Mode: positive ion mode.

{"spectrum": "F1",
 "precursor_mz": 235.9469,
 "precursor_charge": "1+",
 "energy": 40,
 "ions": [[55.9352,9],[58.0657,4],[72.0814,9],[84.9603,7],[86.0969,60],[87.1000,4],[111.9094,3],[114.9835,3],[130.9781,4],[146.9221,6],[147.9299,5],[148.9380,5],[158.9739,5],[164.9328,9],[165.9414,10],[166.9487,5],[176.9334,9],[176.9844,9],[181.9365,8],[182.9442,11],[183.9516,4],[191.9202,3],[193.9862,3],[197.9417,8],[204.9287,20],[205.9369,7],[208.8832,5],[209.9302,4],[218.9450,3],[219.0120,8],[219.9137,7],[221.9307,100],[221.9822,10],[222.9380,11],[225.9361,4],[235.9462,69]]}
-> Likely inorganic or metal-containing ion. Confidence 0.80. The spectrum may be mixed. Retention 65 s.

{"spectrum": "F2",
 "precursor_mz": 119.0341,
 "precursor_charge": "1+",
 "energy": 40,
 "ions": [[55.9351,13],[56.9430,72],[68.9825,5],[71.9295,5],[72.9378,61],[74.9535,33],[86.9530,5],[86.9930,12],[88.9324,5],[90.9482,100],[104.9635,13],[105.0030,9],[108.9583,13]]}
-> Likely inorganic or metal-containing ion. Confidence 0.80. The spectrum may be mixed. Retention 64 s.

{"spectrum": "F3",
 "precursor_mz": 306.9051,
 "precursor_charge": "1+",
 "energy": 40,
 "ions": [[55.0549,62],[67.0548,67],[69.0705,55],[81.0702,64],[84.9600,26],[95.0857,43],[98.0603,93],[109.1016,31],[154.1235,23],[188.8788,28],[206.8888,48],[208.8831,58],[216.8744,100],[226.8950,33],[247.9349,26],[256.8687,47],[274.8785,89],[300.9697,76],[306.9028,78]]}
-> Small ions: 98.0603 C5H8NO+, 95.0857 C7H11+, 81.0702 C6H9+, 69.0705 C5H9+, 67.0548 C5H7+, 55.0549 C4H7+. The spectrum may be mixed. Retention 64 s.

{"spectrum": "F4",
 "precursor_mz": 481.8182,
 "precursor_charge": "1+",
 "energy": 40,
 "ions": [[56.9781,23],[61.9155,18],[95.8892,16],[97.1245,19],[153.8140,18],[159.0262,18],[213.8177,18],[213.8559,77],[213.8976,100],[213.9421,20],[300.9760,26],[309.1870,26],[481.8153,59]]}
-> Likely inorganic or metal-containing ion. Confidence 0.65. Retention 65 s.

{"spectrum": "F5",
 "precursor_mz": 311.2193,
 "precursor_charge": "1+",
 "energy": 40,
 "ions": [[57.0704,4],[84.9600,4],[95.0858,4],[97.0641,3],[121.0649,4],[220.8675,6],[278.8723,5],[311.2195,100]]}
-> Likely formula C16H32O4 ([M+Na]+, ion C16H32NaO4+). Another ion of the same compound would help confirm this. Confidence 0.87. Retention 64 s.

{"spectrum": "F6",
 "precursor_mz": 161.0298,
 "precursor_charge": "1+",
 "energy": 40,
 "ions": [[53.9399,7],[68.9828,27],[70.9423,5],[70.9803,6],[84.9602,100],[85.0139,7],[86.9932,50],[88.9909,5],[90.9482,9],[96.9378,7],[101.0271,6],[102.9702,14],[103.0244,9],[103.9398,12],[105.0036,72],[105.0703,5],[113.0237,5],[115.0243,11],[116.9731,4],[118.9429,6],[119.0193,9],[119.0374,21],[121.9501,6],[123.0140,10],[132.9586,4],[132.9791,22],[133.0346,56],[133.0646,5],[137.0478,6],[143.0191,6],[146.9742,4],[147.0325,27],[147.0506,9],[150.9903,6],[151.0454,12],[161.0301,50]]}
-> Likely magnesium adduct ion: MgC4H9O5+. Confidence 0.71. The spectrum may be mixed. Retention 65 s.

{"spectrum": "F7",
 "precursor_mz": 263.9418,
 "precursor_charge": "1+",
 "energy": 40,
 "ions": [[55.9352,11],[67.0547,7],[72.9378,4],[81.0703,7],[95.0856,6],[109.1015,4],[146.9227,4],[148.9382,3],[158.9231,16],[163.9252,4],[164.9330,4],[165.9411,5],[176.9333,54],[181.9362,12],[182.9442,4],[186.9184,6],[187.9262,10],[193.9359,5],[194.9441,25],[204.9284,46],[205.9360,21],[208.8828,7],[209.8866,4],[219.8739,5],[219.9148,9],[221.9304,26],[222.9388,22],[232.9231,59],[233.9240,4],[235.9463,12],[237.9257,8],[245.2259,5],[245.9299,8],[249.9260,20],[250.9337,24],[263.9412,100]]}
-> Likely inorganic or metal-containing ion. Confidence 0.80. The spectrum may be mixed. Retention 65 s.

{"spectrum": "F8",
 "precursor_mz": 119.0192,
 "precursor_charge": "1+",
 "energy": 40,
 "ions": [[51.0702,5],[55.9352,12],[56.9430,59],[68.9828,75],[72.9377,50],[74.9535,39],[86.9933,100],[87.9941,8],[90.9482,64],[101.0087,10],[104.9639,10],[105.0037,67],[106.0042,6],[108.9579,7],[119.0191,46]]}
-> Likely inorganic or metal-containing ion. Confidence 0.80. Retention 65 s.

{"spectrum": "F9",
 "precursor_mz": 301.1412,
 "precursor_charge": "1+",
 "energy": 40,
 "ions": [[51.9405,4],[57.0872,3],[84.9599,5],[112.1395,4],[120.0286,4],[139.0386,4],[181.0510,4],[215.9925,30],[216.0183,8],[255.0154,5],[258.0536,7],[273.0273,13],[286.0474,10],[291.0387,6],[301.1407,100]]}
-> Composition C16H22NaO4+; not identified further. Another ion of the same compound would help confirm this. Retention 64 s.

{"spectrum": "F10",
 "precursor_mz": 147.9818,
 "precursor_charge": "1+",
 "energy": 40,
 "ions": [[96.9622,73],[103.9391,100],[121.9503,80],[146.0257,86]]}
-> Likely inorganic or metal-containing ion. Confidence 0.65. The spectrum may be mixed. Retention 65 s.

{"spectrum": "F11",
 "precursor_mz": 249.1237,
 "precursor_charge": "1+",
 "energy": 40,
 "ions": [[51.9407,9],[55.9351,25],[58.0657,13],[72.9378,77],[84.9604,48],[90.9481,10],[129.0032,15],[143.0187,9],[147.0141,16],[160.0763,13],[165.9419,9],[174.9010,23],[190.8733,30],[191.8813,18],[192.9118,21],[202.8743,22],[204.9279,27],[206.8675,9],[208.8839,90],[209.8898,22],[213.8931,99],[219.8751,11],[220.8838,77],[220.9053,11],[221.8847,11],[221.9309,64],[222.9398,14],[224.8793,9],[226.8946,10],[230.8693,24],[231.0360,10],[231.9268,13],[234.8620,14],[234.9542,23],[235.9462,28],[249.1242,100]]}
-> Likely inorganic or metal-containing ion. This scan alone may not settle the call. Confidence 0.78. The spectrum may be mixed. Retention 65 s.

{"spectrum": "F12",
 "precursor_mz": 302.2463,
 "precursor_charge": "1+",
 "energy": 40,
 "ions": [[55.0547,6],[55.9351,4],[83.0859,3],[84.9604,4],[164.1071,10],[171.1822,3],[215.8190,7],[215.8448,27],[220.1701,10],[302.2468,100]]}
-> Small ions: 83.0859 C6H11+, 55.0547 C4H7+. Retention 64 s.

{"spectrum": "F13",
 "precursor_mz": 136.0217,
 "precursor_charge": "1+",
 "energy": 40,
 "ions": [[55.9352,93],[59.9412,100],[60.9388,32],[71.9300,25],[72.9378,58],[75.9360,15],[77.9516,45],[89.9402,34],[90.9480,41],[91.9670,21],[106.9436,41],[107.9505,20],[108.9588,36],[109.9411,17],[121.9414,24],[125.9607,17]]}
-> Likely inorganic or metal-containing ion. Confidence 0.65. The spectrum may be mixed. Retention 65 s.

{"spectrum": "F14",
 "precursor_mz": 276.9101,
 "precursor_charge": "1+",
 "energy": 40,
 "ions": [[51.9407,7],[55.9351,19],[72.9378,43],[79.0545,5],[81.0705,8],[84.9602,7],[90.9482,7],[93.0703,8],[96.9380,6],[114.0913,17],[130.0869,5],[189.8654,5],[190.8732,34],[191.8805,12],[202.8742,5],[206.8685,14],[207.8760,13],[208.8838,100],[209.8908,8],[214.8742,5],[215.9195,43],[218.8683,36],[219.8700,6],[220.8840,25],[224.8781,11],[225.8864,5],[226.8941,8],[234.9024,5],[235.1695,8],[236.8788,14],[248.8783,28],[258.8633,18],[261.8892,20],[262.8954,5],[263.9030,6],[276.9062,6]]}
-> Likely inorganic or metal-containing ion. Confidence 0.80. The spectrum may be mixed. Retention 63 s.

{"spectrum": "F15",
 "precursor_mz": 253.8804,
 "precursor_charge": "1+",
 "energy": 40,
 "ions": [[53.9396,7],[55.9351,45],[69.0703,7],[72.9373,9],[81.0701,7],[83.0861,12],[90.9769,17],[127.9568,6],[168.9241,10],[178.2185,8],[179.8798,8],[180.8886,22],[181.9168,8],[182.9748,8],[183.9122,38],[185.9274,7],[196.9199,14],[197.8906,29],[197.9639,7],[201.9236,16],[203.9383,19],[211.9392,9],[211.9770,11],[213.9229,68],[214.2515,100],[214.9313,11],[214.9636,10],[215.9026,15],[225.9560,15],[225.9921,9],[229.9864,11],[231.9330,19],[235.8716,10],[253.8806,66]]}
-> Likely inorganic or metal-containing ion. Confidence 0.80. The spectrum may be mixed. Retention 64 s.

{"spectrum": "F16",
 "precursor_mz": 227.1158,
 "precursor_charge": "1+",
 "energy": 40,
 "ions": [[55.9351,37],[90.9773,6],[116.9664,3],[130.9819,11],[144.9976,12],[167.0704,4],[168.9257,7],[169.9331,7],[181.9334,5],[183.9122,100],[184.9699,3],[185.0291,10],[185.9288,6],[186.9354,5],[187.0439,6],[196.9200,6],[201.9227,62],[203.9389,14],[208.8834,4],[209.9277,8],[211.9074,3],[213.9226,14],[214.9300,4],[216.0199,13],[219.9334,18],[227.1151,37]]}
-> Composition C12H16N2NaO+; not identified further. Another ion of the same compound would help confirm this. Much of the strong signal is not assigned to this ion. The spectrum may be mixed. Retention 64 s.

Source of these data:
Organism: Triticum aestivum
MS platform: Thermo Q Exactive HF-X Orbitrap
Sample metadata: strain: Zhoumai 22; extract: 80% methanol; material: grain; method: positive polarity, C18; chromatography: Reversed phase; Thermo Hypersil GOLD C18 (100 x 2.1mm, 1.9um); cultivar: ZM22
Study: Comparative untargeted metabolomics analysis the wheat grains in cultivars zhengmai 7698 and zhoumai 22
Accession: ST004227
